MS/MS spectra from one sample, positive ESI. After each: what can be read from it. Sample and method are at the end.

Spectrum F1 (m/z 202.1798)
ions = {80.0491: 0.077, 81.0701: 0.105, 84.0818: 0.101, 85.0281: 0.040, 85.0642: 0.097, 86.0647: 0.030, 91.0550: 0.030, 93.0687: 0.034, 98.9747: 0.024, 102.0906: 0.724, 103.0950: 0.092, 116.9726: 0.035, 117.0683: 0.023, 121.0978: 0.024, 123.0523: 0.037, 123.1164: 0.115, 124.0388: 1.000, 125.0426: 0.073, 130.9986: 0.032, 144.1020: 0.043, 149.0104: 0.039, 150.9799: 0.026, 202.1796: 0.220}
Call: Tentative composition C11H24NO2+. RT 0.2 min.

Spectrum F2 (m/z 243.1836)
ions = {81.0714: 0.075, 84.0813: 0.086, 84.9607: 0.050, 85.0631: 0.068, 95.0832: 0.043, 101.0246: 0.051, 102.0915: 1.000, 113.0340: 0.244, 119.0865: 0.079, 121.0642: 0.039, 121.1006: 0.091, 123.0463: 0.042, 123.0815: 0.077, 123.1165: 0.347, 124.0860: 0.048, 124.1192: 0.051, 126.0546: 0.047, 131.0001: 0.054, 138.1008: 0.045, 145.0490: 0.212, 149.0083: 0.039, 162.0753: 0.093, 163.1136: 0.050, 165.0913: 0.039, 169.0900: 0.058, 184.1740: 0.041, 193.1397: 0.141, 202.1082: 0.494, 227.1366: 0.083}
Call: Low-mass fragments fit 123.1165 C9H15+, 121.1006 C9H13+, 102.0915 C5H12NO+, 84.0813 C5H10N+. RT 0.3 min.

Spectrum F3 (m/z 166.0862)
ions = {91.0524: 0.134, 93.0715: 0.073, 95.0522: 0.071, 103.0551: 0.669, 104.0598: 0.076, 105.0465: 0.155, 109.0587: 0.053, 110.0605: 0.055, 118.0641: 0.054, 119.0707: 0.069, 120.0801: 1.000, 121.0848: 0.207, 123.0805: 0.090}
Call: Likely Phenylalanine, NC(Cc1ccccc1)C(=O)O (C9H11NO2, [M+H]+). RT 0.5 min.

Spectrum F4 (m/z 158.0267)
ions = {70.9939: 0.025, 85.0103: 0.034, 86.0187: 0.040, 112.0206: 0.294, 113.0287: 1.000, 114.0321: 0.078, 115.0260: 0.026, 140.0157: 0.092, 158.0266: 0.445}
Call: Likely Cc1ncsc1CC(=O)O (C6H7NO2S, [M+H]+). RT 0.6 min.
Peak assignments: 158.0266 = C6H8NO2S+ (precursor); 140.0157 = C6H6NOS+ loss of H2O; 112.0206 = C5H6NS+ loss of CH2O2
Ranked candidates for C6H7NO2S [M+H]+: Cc1ncsc1CC(=O)O 74%; none of these 26%

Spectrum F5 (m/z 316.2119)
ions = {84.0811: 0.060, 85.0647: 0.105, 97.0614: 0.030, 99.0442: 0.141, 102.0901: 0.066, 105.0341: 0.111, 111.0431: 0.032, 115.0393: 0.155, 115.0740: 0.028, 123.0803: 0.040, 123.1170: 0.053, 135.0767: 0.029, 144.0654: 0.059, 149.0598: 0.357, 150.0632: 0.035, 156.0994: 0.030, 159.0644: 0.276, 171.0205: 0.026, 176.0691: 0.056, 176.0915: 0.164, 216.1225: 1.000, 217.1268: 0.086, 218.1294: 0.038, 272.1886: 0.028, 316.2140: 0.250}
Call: [M+H]+ of C16H29NO5; a weak lead is COC(=O)CCC(=O)OCCN1C(C)(C)CC(O)CC1(C)C or something close to it. RT 1.3 min.
Peak assignments: 316.2140 = C16H30NO5+ (precursor); 216.1225 = C10H18NO4+ loss of C6H12O; 176.0915 = C7H14NO4+ loss of C9H16O; 159.0644 = C7H11O4+ loss of C9H19NO; 149.0598 = C9H9O2+ loss of C7H21NO3; 144.0654 = C6H10NO3+ loss of C10H20O2; 123.1170 = C9H15+ loss of C7H15NO5; 115.0393 = C5H7O3+; 105.0341 = C7H5O+; 102.0901 = C5H12NO+; 99.0442 = C5H7O2+; 85.0647 = C5H9O+; 84.0811 = C5H10N+
Ranked candidates for C16H29NO5 [M+H]+: COC(=O)CCC(=O)OCCN1C(C)(C)CC(O)CC1(C)C 41%; C=C(CC(=O)OC)OOCCN1C(C)(C)CC(O)CC1(C)C 7%; COC(=O)CCC(=O)OCCN1C(C)(C)CCC(O)C1(C)C 5%; none of these 47%

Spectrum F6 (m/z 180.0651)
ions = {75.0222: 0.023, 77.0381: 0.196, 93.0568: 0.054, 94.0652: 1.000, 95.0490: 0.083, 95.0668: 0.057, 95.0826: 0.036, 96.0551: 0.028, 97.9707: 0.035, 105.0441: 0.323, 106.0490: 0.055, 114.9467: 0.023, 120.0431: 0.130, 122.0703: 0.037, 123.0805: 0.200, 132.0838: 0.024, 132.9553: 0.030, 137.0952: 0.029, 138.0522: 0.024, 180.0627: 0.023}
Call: Likely 4-Acetamidobenzoic acid, CC(=O)Nc1ccc(C(=O)O)cc1 (C9H9NO3, [M+H]+). Class: Benzene and substituted derivatives. RT 2.2 min.
Peak assignments: 95.0490 = C6H7O+ loss of C3H3NO2; 94.0652 = C6H8N+ loss of C3H2O3; 77.0381 = C6H5+ phenyl
Ranked candidates for C9H9NO3 [M+H]+: 4-Acetamidobenzoic acid, CC(=O)Nc1ccc(C(=O)O)cc1 82%; none of these 18%

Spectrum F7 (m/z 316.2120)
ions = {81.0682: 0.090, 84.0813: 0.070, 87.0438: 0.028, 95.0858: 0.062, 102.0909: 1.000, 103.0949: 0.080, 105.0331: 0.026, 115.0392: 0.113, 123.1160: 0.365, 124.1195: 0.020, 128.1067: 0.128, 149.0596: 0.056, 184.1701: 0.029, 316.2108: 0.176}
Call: C16H30NO5+; most likely C16H29NO5 as [M+H]+. No structure assigned. Class: Fatty Acyls. RT 2.3 min.
Peak assignments: 316.2108 = C16H30NO5+ (precursor); 149.0596 = C9H9O2+ loss of C7H21NO3; 128.1067 = C7H14NO+ loss of C9H16O4; 123.1160 = C9H15+ loss of C7H15NO5; 115.0392 = C5H7O3+; 102.0909 = C5H12NO+; 95.0858 = C7H11+; 84.0813 = C5H10N+
Ranked candidates for C16H29NO5 [M+H]+: COC(=O)CCC(=O)OCCN1C(C)(C)CC(O)CC1(C)C 11%; CC1(C)CC(OC(=O)CCCC(=O)O)CC(C)(C)N1CCO (in silico) 3%; COC(=O)CCC(=O)OC1CC(C)(C)N(CCO)C(C)(C)C1 (in silico) 3%; none of these 83%

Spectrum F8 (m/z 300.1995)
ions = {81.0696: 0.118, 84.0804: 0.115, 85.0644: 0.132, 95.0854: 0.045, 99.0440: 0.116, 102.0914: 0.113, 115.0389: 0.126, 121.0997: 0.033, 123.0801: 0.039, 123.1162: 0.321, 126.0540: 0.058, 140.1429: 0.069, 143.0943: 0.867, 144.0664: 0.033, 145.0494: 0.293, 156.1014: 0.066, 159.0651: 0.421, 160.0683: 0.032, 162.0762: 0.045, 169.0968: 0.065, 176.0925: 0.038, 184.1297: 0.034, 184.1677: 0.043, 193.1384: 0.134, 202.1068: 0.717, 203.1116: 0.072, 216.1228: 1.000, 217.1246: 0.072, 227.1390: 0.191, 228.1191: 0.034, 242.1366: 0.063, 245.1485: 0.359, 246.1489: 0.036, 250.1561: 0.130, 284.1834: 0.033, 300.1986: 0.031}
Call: Low-mass fragments fit 140.1429 C9H18N+, 123.1162 C9H15+, 102.0914 C5H12NO+, 99.0440 C5H7O2+, 84.0804 C5H10N+, 81.0696 C6H9+. RT 2.6 min.

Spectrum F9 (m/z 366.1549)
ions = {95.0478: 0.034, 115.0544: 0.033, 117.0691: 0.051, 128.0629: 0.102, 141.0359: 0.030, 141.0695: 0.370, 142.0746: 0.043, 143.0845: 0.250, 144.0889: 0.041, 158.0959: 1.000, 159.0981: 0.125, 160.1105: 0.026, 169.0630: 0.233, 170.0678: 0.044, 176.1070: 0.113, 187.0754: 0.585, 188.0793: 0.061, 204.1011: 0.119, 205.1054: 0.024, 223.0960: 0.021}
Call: Tentative composition C18H24NO7+. RT 2.7 min.
Peak assignments: 204.1011 = C12H14NO2+ loss of C6H10O5; 187.0754 = C12H11O2+ loss of C6H13NO5; 176.1070 = C11H14NO+ loss of C7H10O6; 158.0959 = C11H12N+; 143.0845 = C11H11+; 141.0695 = C11H9+; 117.0691 = C9H9+
Ranked candidates for C18H20O7 [M+NH4]+: O=C(Cc1cccc2ccccc12)OC1OC(CO)C(O)C(O)C1O 9%; OCC1OC(Oc2ccc(-c3ccccc3O)cc2)C(O)C(O)C1O 3%; none of these 88%

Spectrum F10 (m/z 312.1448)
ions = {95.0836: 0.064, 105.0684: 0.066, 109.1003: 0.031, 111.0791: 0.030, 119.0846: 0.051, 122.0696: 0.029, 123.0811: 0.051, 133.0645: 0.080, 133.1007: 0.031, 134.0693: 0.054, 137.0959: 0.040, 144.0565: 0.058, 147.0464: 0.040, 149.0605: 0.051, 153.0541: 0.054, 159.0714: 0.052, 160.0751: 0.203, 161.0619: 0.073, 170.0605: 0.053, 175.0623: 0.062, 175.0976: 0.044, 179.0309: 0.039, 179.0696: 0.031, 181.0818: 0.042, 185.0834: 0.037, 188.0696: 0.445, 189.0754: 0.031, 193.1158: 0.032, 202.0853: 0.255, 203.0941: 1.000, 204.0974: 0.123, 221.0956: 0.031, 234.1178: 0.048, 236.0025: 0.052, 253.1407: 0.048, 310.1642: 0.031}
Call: Tentative composition C15H22NO6+. This ion alone may not settle the call. RT 2.7 min.
Peak assignments: 203.0941 = C12H13NO2+•; 202.0853 = C12H12NO2+ loss of C3H10O4; 170.0605 = C11H8NO+ loss of C4H14O5; 160.0751 = C10H10NO+ loss of C5H12O5; 153.0541 = C8H9O3+ loss of C7H13NO3; 133.0645 = C9H9O+ loss of C6H13NO5; 119.0846 = C9H11+ loss of C6H11NO6

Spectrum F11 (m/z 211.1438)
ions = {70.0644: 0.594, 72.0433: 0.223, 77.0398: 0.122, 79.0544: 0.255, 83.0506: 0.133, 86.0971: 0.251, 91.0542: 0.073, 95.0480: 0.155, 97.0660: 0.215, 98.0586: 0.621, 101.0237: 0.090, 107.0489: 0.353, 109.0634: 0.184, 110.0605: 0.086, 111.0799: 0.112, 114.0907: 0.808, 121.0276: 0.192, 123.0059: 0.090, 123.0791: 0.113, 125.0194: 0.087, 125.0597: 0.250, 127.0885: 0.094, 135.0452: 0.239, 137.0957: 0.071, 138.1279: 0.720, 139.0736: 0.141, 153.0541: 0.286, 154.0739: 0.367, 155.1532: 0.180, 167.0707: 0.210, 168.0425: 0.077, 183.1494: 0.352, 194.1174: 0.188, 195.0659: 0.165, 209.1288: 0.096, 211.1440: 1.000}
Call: [M+H]+ of C11H18N2O2; a weak lead is Cyclo(proline-leucine), CC(C)CC1NC(=O)C2CCCN2C1=O or something close to it. Class: Carboxylic acids and derivatives. RT 2.7 min.
Peak assignments: 211.1440 = C11H19N2O2+ (precursor); 194.1174 = C11H16NO2+ loss of NH3; 183.1494 = C10H19N2O+ loss of CO; 155.1532 = C9H19N2+ loss of C2O2; 154.0739 = C7H10N2O2+•; 138.1279 = C9H16N+ loss of C2H3NO2; 137.0957 = C9H13O+ loss of C2H6N2O; 125.0597 = C7H9O2+ loss of C4H10N2; 114.0907 = C6H12NO+ loss of C5H7NO; 111.0799 = C7H11O+ loss of C4H8N2O; 110.0605 = C6H8NO+ loss of C5H11NO; 107.0489 = C7H7O+ loss of C4H12N2O; 95.0480 = C6H7O+ loss of C5H12N2O; 91.0542 = C7H7+ loss of C4H12N2O2; 86.0971 = C5H12N+ loss of C6H7NO2; 79.0544 = C6H7+ loss of C5H12N2O2; 72.0433 = C3H6NO+ loss of C8H13NO; 70.0644 = C4H8N+ loss of C7H11NO2
Ranked candidates for C11H18N2O2 [M+H]+: Cyclo(proline-leucine), CC(C)CC1NC(=O)C2CCCN2C1=O 58%; CCCCC1NC(=O)C2CCCN2C1=O 5%; none of these 37%

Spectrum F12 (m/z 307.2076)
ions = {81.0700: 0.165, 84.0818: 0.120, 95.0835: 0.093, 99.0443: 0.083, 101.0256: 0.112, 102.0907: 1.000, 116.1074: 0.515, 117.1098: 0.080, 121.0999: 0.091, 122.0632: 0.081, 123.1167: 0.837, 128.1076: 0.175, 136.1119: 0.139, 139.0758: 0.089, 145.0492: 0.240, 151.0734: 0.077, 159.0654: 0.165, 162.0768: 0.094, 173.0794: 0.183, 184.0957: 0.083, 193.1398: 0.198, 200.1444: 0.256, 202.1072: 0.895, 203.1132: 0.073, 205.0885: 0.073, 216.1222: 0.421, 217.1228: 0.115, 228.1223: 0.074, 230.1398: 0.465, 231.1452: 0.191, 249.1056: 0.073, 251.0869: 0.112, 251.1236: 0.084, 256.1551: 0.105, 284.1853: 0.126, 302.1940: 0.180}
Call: Low-mass fragments fit 128.1076 C7H14NO+, 123.1167 C9H15+, 99.0443 C5H7O2+, 81.0700 C6H9+. RT 2.8 min.

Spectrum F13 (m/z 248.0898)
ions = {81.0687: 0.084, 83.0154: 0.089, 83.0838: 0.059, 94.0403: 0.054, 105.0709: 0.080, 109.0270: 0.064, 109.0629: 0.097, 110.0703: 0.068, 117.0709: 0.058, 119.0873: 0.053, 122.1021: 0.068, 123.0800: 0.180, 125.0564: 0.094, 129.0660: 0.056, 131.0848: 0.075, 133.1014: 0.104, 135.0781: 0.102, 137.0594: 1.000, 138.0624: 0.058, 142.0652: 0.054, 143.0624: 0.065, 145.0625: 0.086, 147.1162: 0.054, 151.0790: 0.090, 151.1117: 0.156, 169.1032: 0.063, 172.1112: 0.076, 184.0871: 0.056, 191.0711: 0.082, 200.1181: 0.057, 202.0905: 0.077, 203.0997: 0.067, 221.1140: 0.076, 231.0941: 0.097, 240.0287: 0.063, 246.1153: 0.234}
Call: Tentative composition C11H15NNaO4+. RT 2.9 min.
Peak assignments: 151.1117 = C10H15O+ loss of CNNaO3; 145.0625 = C8H10NaO+ loss of C3H5NO3; 142.0652 = C10H8N+ loss of CH7NaO4; 135.0781 = C7H12NaO+ loss of C4H3NO3; 133.1014 = C10H13+ loss of CH2NNaO4; 131.0848 = C10H11+ loss of CH4NNaO4; 125.0564 = C5H10NaO2+ loss of C6H5NO2; 109.0629 = C5H10NaO+ loss of C6H5NO3

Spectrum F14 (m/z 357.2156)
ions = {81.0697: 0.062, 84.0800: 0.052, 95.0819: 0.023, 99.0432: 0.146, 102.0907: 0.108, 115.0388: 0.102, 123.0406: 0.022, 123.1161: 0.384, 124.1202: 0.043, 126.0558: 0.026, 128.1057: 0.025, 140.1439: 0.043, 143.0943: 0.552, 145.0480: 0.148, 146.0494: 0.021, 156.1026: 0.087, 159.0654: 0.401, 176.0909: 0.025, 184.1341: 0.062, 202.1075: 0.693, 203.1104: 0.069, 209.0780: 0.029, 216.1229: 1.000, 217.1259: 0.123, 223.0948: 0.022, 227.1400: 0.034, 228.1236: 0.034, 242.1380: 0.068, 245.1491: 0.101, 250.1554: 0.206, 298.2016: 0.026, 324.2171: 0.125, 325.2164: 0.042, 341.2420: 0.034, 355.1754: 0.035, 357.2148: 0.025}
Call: Likely magnesium adduct ion: MgC17H34N2O2Cl+. RT 2.9 min.

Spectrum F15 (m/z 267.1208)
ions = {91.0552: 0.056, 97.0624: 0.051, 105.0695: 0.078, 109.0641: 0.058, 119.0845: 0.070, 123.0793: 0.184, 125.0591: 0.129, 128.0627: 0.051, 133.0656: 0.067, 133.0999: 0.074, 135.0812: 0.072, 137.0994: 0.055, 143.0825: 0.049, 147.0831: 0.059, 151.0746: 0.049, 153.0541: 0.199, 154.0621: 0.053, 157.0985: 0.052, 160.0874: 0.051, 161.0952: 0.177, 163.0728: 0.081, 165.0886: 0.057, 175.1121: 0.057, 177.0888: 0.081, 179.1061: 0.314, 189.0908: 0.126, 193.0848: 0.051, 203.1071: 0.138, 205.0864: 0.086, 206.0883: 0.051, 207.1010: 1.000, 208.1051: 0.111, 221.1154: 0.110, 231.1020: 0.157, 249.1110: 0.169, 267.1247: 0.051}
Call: Tentative composition C12H20NaO5+. This spectrum alone may not be enough to confirm it. RT 3.0 min.
Peak assignments: 221.1154 = C11H18NaO3+ loss of CH2O2; 207.1010 = C12H15O3+ loss of H5NaO2; 193.0848 = C11H13O3+ loss of CH7NaO2; 189.0908 = C12H13O2+ loss of H7NaO3; 179.1061 = C11H15O2+ loss of CH5NaO3; 177.0888 = C9H14NaO2+ loss of C3H6O3; 175.1121 = C12H15O+ loss of H5NaO4; 165.0886 = C8H14NaO2+ loss of C4H6O3; 163.0728 = C8H12NaO2+ loss of C4H8O3; 161.0952 = C11H13O+ loss of CH7NaO4; 153.0541 = C8H9O3+ loss of C4H11NaO2; 151.0746 = C9H11O2+ loss of C3H9NaO3; 133.0999 = C10H13+ loss of C2H7NaO5; 125.0591 = C7H9O2+ loss of C5H11NaO3; 119.0845 = C9H11+ loss of C3H9NaO5; 109.0641 = C7H9O+ loss of C5H11NaO4; 105.0695 = C8H9+ loss of C4H11NaO5; 97.0624 = C4H10NaO+ loss of C8H10O4

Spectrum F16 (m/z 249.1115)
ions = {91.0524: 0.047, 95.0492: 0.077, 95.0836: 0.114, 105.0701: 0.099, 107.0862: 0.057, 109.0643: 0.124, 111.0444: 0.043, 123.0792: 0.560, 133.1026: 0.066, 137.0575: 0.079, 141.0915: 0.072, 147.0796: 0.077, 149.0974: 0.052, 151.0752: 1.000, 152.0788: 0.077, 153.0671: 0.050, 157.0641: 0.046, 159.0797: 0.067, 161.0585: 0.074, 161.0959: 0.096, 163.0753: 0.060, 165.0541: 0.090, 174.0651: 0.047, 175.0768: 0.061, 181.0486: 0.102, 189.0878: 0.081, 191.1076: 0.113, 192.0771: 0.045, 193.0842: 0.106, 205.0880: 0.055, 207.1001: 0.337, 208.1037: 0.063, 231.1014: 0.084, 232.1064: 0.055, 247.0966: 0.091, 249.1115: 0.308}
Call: C14H17O4+; most likely C14H16O4 as [M+H]+. No structure assigned. RT 3.0 min.
Peak assignments: 249.1115 = C14H17O4+ (precursor); 231.1014 = C14H15O3+ loss of H2O; 207.1001 = C12H15O3+ loss of C2H2O; 181.0486 = C9H9O4+ loss of C5H8; 165.0541 = C9H9O3+ loss of C5H8O; 163.0753 = C10H11O2+ loss of C4H6O2; 161.0959 = C11H13O+ loss of C3H4O3; 161.0585 = C10H9O2+ loss of C4H8O2; 159.0797 = C11H11O+ loss of C3H6O3; 157.0641 = C11H9O+ loss of C3H8O3; 151.0752 = C9H11O2+ loss of C5H6O2; 147.0796 = C10H11O+ loss of C4H6O3; 141.0915 = C8H13O2+ loss of C6H4O2; 111.0444 = C6H7O2+ loss of C8H10O2; 109.0643 = C7H9O+ loss of C7H8O3; 107.0862 = C8H11+ loss of C6H6O4; 105.0701 = C8H9+ loss of C6H8O4; 95.0492 = C6H7O+ loss of C8H10O3

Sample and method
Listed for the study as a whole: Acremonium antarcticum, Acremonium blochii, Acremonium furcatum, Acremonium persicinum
Mass spectrometer: impact HD
Preparation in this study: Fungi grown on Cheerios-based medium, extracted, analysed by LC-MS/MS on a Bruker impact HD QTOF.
Sample metadata: method: LC-MS/MS, Bruker impact HD; medium: Cheerios-based medium
Title: Metabolomic fungi samples grown on a Cheerios-based medium
